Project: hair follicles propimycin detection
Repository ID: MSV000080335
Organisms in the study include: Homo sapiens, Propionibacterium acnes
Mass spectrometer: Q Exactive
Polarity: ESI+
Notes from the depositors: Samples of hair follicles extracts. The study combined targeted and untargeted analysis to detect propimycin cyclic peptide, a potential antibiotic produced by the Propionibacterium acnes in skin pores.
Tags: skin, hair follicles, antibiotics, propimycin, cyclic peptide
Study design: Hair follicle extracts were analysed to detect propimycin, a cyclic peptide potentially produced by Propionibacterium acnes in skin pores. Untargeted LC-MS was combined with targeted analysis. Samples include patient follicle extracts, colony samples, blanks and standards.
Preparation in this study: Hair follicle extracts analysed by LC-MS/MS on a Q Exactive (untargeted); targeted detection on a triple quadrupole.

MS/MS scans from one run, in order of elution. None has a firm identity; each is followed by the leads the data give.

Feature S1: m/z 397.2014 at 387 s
85.1013 [8.8%] = C6H13+
89.0597 [18.2%]
119.0855 [100.0%] = C9H11+
120.0888 [11.7%]
121.0647 [25.6%] = C8H9O+
133.0648 [9.4%] = C9H9O+
133.0858 [8.6%]
135.0804 [16.0%] = C9H11O+
165.0910 [14.0%] = C10H13O2+
271.1536 [15.4%] = C14H23O5+
Best ion formula, uncertain: C24H29O5+. A better scan would help confirm this. Confidence 0.88.
Chance of each structure for C24H30O6 [M+H-H2O]+: 17% Dimethyldibenzylidene sorbitol, Cc1ccc(C2OC3COC(c4ccc(C)c(C)c4)OC3C(C(O)CO)O2)cc1C; 6% Cc1ccc(C)c(C2OC3COC(c4cc(C)ccc4C)OC3C(C(O)CO)O2)c1; 77% other

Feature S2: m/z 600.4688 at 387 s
87.0442 [6.5%] = C4H7O2+
89.0598 [100.0%] = C4H9O2+
90.0630 [4.6%]
133.0859 [72.2%] = C6H13O3+
134.0892 [5.6%]
177.1121 [23.0%] = C8H17O4+
221.1383 [4.5%] = C10H21O5+
415.2538 [27.6%] = C18H39O10+
416.2570 [6.2%]
Likely Polidocanol, CCCCCCCCCCCCOCCOCCOCCOCCOCCOCCOCCOCCOCCO or a close isomer (C30H62O10, [M+NH4]+). Likely class: Organooxygen compounds. Confidence 0.72.
Chance of each structure for C30H62O10 [M+NH4]+: 72% Polidocanol, CCCCCCCCCCCCOCCOCCOCCOCCOCCOCCOCCOCCOCCO; 28% other

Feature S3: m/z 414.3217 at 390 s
85.1013 [13.4%] = C6H13+
89.0598 [34.0%]
119.0856 [100.0%] = C9H11+
120.0889 [7.9%]
121.0648 [43.3%] = C8H9O+
133.0859 [16.5%]
165.0911 [27.4%] = C10H13O2+
209.1173 [6.8%] = C12H17O3+
271.1537 [61.8%] = C14H23O5+
272.1571 [11.9%]
[M+NH4]+ of C23H40O5; a weak lead is nonoxynol 4, CCCCCCCCCc1ccc(OCCOCCOCCOCCO)cc1 or something close to it. Confidence 0.50.
Chance of each structure for C23H40O5 [M+NH4]+: 8% nonoxynol 4, CCCCCCCCCc1ccc(OCCOCCOCCOCCO)cc1; 5% CCCCCCC(C)(C)c1ccc(OCCOCCOCCOCCO)cc1; 87% other

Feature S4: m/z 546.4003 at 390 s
85.1013 [19.3%] = C6H13+
89.0598 [100.0%]
121.0648 [37.8%] = C8H9O+
133.0859 [73.3%]
165.0911 [25.9%] = C10H13O2+
177.1122 [21.7%]
247.2055 [22.3%] = C17H27O+
291.2314 [34.0%] = C19H31O2+
403.2328 [20.7%] = C20H35O8+
529.3737 [20.3%] = C29H53O8+
[M+NH4]+ of C29H52O8; a weak lead is CCCCCCCCCc1ccc(OCCOCCOCCOCCOCCOCCOCCO)cc1 or something close to it. Likely class: Benzene and substituted derivatives. Confidence 0.52.
Chance of each structure for C29H52O8 [M+NH4]+: 22% CCCCCCCCCc1ccc(OCCOCCOCCOCCOCCOCCOCCO)cc1; 18% CCCCCCC(C)(C)c1ccc(OCCOCCOCCOCCOCCOCCOCCO)cc1; 60% other

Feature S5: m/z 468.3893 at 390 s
89.0597 [100.0%]
90.0630 [4.8%]
133.0859 [70.2%]
134.0892 [5.1%]
177.1121 [21.1%]
195.1227 [4.5%] = C8H19O5+
239.1487 [4.1%] = C10H23O6+
283.1747 [63.3%] = C12H27O7+
284.1779 [9.8%]
C24H54NO7+; most likely C24H50O7 as [M+NH4]+. No structure assigned. Likely class: Organooxygen compounds. Confidence 0.84.
Chance of each structure for C24H50O7 [M+NH4]+: 36% Hexaethylene glycol monododecyl ether, CCCCCCCCCCCCOCCOCCOCCOCCOCCOCCO; 5% CCCCCCCCCCC(C)OCCOCCOCCOCCOCCOCCO (in silico); 59% other

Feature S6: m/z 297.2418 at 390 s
81.0701 [88.8%] = C6H9+
83.0857 [89.3%] = C6H11+
95.0856 [100.0%] = C7H11+
97.1012 [81.2%] = C7H13+
107.0856 [36.4%] = C8H11+
109.1013 [64.0%] = C8H13+
111.1169 [36.0%] = C8H15+
121.1012 [58.2%]
135.1168 [46.4%]
251.2368 [56.8%] = C17H31O+
Composition C18H33O3+; not identified further. A better scan would help confirm this. Confidence 0.97.

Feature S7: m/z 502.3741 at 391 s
85.1013 [19.3%] = C6H13+
89.0598 [100.0%]
121.0648 [53.4%] = C8H9O+
133.0859 [67.8%]
165.0911 [40.6%] = C10H13O2+
177.1123 [19.1%]
247.2055 [20.7%] = C17H27O+
291.2313 [31.6%]
359.2066 [44.5%] = C18H31O7+
485.3472 [23.6%] = C27H49O7+
[M+NH4]+ of C27H48O7; a weak lead is CCCCCCCCCc1ccc(OCCOCCOCCOCCOCCOCCO)cc1 or something close to it. Likely class: Benzene and substituted derivatives. Confidence 0.51.
Chance of each structure for C27H48O7 [M+NH4]+: 21% CCCCCCC(C)(C)c1ccc(OCCOCCOCCOCCOCCOCCO)cc1; 14% CCCCCCCCCc1ccc(OCCOCCOCCOCCOCCOCCO)cc1; 65% other

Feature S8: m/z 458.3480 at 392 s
85.1013 [23.1%] = C6H13+
89.0598 [100.0%]
119.0856 [32.1%] = C9H11+
121.0648 [87.5%] = C8H9O+
133.0859 [78.4%]
165.0911 [52.8%] = C10H13O2+
209.1173 [22.4%] = C12H17O3+
291.2314 [24.2%]
315.1801 [98.1%] = C16H27O6+
441.3212 [27.4%] = C25H45O6+
[M+NH4]+ of C25H44O6; a weak lead is CCCCCCCCCc1ccc(OCCOCCOCCOCCOCCO)cc1 or something close to it. Likely class: Benzene and substituted derivatives. Confidence 0.51.
Chance of each structure for C25H44O6 [M+NH4]+: 28% CCCCCCC(C)(C)c1ccc(OCCOCCOCCOCCOCCO)cc1; 14% CCCCCCCCCc1ccc(OCCOCCOCCOCCOCCO)cc1; 58% other

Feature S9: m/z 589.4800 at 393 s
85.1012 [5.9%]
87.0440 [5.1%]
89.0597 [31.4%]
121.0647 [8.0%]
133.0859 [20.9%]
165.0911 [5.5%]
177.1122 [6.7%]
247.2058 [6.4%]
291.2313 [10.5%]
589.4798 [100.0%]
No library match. No confident formula. Low-mass fragments fit 89.0597 C4H9O2+, 87.0440 C4H7O2+, 85.1012 C6H13+. Commonly read as 89.0597 (polyethylene glycol unit), though other structures fit.

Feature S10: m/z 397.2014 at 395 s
89.0598 [6.4%]
101.0233 [6.8%] = C4H5O3+
107.0855 [14.6%] = C8H11+
119.0855 [100.0%] = C9H11+
120.0888 [10.1%]
121.0647 [7.2%] = C8H9O+
133.0647 [25.9%] = C9H9O+
135.0803 [30.2%] = C9H11O+
207.1016 [9.4%] = C12H15O3+
329.2063 [7.9%]
C24H29O5+; most likely C24H28O5 as [M+H]+. No structure assigned. Confidence 0.71.

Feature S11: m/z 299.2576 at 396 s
76.0759 [36.8%]
81.0700 [72.2%] = C6H9+
83.0857 [93.1%] = C6H11+
95.0855 [96.3%] = C7H11+
97.1012 [100.0%] = C7H13+
99.0804 [47.7%] = C6H11O+
109.1012 [68.9%] = C8H13+
111.1168 [43.6%] = C8H15+
133.1011 [34.1%] = C10H13+
299.2574 [67.3%] = C18H35O3+ (precursor)
C18H35O3+; most likely C18H34O3 as [M+H]+. No structure assigned. Confidence 0.80.
Chance of each structure for C18H34O3 [M+H]+: 31% FA 18:1+1O, CCCCCCCCC1OC1CCCCCCCC(=O)O; 5% 10-Oxooctadecanoic acid, CCCCCCCCC(=O)CCCCCCCCC(=O)O; 4% 12-Oxooctadecanoic acid, CCCCCCC(=O)CCCCCCCCCCC(=O)O; 60% other

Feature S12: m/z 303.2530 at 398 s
81.0701 [55.1%] = C6H9+
85.1013 [83.8%] = C6H13+
91.0542 [27.1%] = C7H7+
95.0855 [100.0%] = C7H11+
97.1011 [23.0%] = C7H13+
109.1012 [58.2%] = C8H13+
113.0961 [32.0%] = C7H13O+
123.1168 [26.1%]
211.2056 [38.2%] = C14H27O+
285.2419 [83.8%] = C17H33O3+
Likely the lipid MG 14:0 (C17H34O4, [M+H]+). Confidence 0.72.

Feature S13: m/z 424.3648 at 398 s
85.0285 [15.4%] = C4H5O2+
85.1013 [12.6%] = C6H13+
89.0598 [100.0%]
90.0631 [4.1%]
133.0859 [54.8%]
177.1122 [11.2%]
239.1489 [24.4%] = C10H23O6+
326.3051 [6.1%] = C20H40NO2+
407.3367 [18.9%] = C22H47O6+
408.3402 [5.6%]
[M+NH4]+ of C22H46O6; a weak lead is Laureth-5, CCCCCCCCCCCCOCCOCCOCCOCCOCCO or something close to it. Likely class: Organooxygen compounds. Confidence 0.62.
Chance of each structure for C22H46O6 [M+NH4]+: 62% Laureth-5, CCCCCCCCCCCCOCCOCCOCCOCCOCCO; 38% other

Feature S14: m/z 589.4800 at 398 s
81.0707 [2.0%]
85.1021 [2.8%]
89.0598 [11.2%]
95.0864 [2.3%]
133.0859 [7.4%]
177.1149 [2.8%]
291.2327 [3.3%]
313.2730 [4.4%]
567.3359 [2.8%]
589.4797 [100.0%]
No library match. No confident formula. Low-mass fragments fit 95.0864 C7H11+, 89.0598 C4H9O2+, 85.1021 C6H13+, 81.0707 C6H9+. Commonly read as 89.0598 (polyethylene glycol unit), though other structures fit.

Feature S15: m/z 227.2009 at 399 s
81.0700 [64.1%] = C6H9+
83.0857 [81.4%] = C6H11+
90.9767 [99.2%]
95.0856 [99.6%] = C7H11+
97.0648 [53.1%] = C6H9O+
97.1012 [67.3%] = C7H13+
109.1013 [80.2%] = C8H13+
121.1012 [76.4%]
135.1168 [88.3%]
191.1795 [100.0%] = C14H23+
C14H27O2+; most likely C14H26O2 as [M+H]+. No structure assigned. Confidence 0.86.

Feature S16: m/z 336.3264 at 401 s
81.0701 [51.8%] = C6H9+
83.0857 [38.2%] = C6H11+
89.0598 [100.0%]
95.0856 [62.9%] = C7H11+
97.1012 [37.2%] = C7H13+
109.1012 [40.1%] = C8H13+
123.1168 [23.5%]
133.0860 [25.5%]
151.0966 [71.7%]
319.3011 [39.0%] = C22H39O+
Best ion formula, uncertain: C22H42NO+. Confidence 0.87.

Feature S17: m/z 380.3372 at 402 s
85.1013 [15.6%] = C6H13+
89.0598 [100.0%]
97.1022 [7.9%] = C7H13+
107.0703 [8.9%] = C4H11O3+
117.0547 [9.3%] = C5H9O3+
133.0859 [44.3%]
177.1122 [11.5%]
195.1226 [54.1%] = C8H19O5+
363.3107 [36.5%] = C20H43O5+
364.3151 [7.5%]
Likely 3,6,9,12-Tetraoxatetracosan-1-ol, CCCCCCCCCCCCOCCOCCOCCOCCO or a close isomer (C20H42O5, [M+NH4]+). Likely class: Organooxygen compounds. Confidence 0.70.
Chance of each structure for C20H42O5 [M+NH4]+: 70% 3,6,9,12-Tetraoxatetracosan-1-ol, CCCCCCCCCCCCOCCOCCOCCOCCO; 6% 2-[2-[2-[2-(3-methylundecoxy)ethoxy]ethoxy]ethoxy]ethanol, CCCCCCCCC(C)CCOCCOCCOCCOCCO; 24% other

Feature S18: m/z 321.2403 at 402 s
81.0701 [7.7%] = C6H9+
95.0854 [8.5%] = C7H11+
109.1012 [4.3%] = C8H13+
121.1012 [3.7%]
123.1183 [3.5%]
135.1184 [3.7%]
149.1344 [3.2%]
193.1611 [3.6%]
305.2466 [4.7%]
321.2400 [100.0%] = C18H34NaO3+ (precursor)
Best ion formula, uncertain: C18H34NaO3+. Confidence 0.89.

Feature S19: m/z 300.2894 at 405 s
81.0701 [25.6%] = C6H9+
83.0857 [16.9%] = C6H11+
85.1013 [27.3%] = C6H13+
95.0855 [40.6%] = C7H11+
97.1012 [13.0%] = C7H13+
109.1012 [21.9%] = C8H13+
282.2788 [25.0%] = C18H36NO+
283.2672 [67.5%]
284.2658 [17.6%]
300.2893 [100.0%] = C18H38NO2+ (precursor)
Composition C18H38NO2+; not identified further. Confidence 1.00.

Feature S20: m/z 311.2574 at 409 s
81.0700 [37.9%] = C6H9+
83.0857 [44.1%] = C6H11+
95.0855 [39.0%] = C7H11+
97.1012 [31.9%] = C7H13+
109.1012 [19.7%] = C8H13+
121.1012 [32.7%]
135.0440 [41.5%]
135.1168 [22.0%]
161.0961 [25.0%] = C11H13O+
311.2571 [100.0%] = C19H35O3+ (precursor)
Likely the lipid MG 16:1 (C19H36O4, [M+H-H2O]+). Confidence 0.80.

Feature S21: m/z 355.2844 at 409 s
81.0700 [89.6%] = C6H9+
95.0855 [100.0%] = C7H11+
109.1012 [63.9%] = C8H13+
117.0546 [64.3%] = C5H9O3+
121.1012 [43.9%]
123.1167 [38.6%]
245.2262 [70.9%] = C18H29+
263.2366 [81.5%] = C18H31O+
337.2734 [52.1%] = C21H37O3+
355.2825 [44.9%] = C21H39O4+ (precursor)
C21H39O4+; most likely C21H38O4 as [M+H]+. No structure assigned. Confidence 0.94.

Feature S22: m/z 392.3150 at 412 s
81.0187 [86.2%]
89.0598 [52.3%]
94.0264 [42.8%] = C3H5NNaO+
133.0859 [33.4%]
149.0235 [100.0%]
195.1228 [73.7%]
276.1931 [95.9%] = C15H27NNaO2+
371.1438 [23.7%]
374.3033 [27.9%] = C22H41NNaO2+
392.3151 [44.1%] = C22H43NNaO3+ (precursor)
C22H43NNaO3+; most likely C22H43NO3 as [M+Na]+. No structure assigned. Confidence 0.75.

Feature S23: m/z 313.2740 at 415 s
76.0760 [22.8%]
81.0701 [26.7%] = C6H9+
83.0857 [22.7%] = C6H11+
85.1013 [23.0%] = C6H13+
95.0856 [37.3%] = C7H11+
97.1013 [19.3%] = C7H13+
109.1013 [21.8%] = C8H13+
111.1169 [9.1%] = C8H15+
123.1169 [14.1%]
313.2733 [100.0%] = C19H37O3+ (precursor)
Tentatively the lipid MG 16:0 (C19H38O4, [M+H-H2O]+). Confidence 0.52.

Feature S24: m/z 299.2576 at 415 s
81.0701 [31.9%] = C6H9+
83.0857 [24.0%] = C6H11+
85.1013 [35.2%] = C6H13+
90.0551 [19.6%]
95.0856 [47.9%] = C7H11+
97.1013 [17.7%] = C7H13+
109.1013 [25.8%] = C8H13+
272.2946 [50.4%]
282.2790 [24.7%]
299.2576 [100.0%] = C18H35O3+ (precursor)
Best ion formula, uncertain: C18H35O3+. Confidence 0.78.

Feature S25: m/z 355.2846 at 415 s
81.0701 [22.1%] = C6H9+
83.0857 [6.9%] = C6H11+
95.0856 [23.3%] = C7H11+
109.1012 [15.1%] = C8H13+
121.1012 [10.3%]
123.1168 [9.3%]
245.2264 [18.1%] = C18H29+
263.2368 [20.5%] = C18H31O+
337.2734 [11.7%] = C21H37O3+
355.2824 [100.0%] = C21H39O4+ (precursor)
C21H39O4+; most likely C21H38O4 as [M+H]+. No structure assigned. Confidence 0.95.

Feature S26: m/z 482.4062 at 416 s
85.0286 [9.0%] = C4H5O2+
89.0598 [100.0%]
90.0631 [5.0%]
133.0860 [62.6%]
134.0893 [4.8%]
177.1123 [17.8%]
195.1229 [3.8%]
239.1484 [3.7%]
283.1749 [52.1%] = C12H27O7+
284.1785 [8.2%]
C25H56NO7+; most likely C25H52O7 as [M+NH4]+. No structure assigned. Confidence 0.82.
Chance of each structure for C25H52O7 [M+NH4]+: 13% CCCCCCCCCCCCCOCCOCCOCCOCCOCCOCCO; 7% CCCCCCCCCCCC(C)OCCOCCOCCOCCOCCOCCO (in silico); 80% other

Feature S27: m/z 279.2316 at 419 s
81.0701 [81.0%] = C6H9+
83.0857 [27.7%] = C6H11+
93.0699 [32.4%] = C7H9+
95.0856 [95.1%] = C7H11+
107.0855 [36.0%] = C8H11+
109.1012 [53.2%] = C8H13+
121.1012 [32.5%]
123.1168 [27.5%]
149.0234 [100.0%]
279.2316 [22.0%] = C18H31O2+ (precursor)
Composition C18H31O2+; not identified further. Likely class: Fatty Acyls. May be an in-source fragment. Confidence 1.00.

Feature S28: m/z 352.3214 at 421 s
81.0701 [93.7%] = C6H9+
83.0857 [23.0%] = C6H11+
95.0856 [95.9%] = C7H11+
97.1012 [20.0%] = C7H13+
109.1013 [61.5%] = C8H13+
123.1169 [34.8%]
137.1326 [19.8%] = C10H17+
335.2943 [100.0%] = C22H39O2+
336.2976 [31.3%]
352.3210 [22.1%] = C22H42NO2+ (precursor)
Tentatively the lipid FA 22:3 (C22H38O2, [M+NH4]+). Confidence 0.55.

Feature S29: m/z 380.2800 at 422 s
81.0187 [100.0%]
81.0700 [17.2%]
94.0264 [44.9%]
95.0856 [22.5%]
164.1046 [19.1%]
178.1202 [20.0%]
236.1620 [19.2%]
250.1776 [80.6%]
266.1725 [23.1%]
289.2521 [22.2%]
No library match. No confident formula. Low-mass fragments fit 95.0856 C7H11+, 81.0700 C6H9+.

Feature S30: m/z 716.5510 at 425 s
87.0441 [10.6%] = C4H7O2+
89.0598 [100.0%] = C4H9O2+
131.0702 [4.2%] = C6H11O3+
133.0859 [77.2%] = C6H13O3+
134.0893 [6.2%]
177.1122 [23.4%] = C8H17O4+
503.3054 [14.1%] = C22H47O12+
504.3089 [4.5%]
676.3123 [6.4%]
716.5450 [4.9%] = C36H78NO12+ (precursor)
C36H78NO12+; most likely C36H74O12 as [M+NH4]+. No structure assigned. Likely class: Organooxygen compounds. Confidence 0.76.
Chance of each structure for C36H74O12 [M+NH4]+: 46% CCCCCCCCCCCCCCOCCOCCOCCOCCOCCOCCOCCOCCOCCOCCOCCO; 54% other
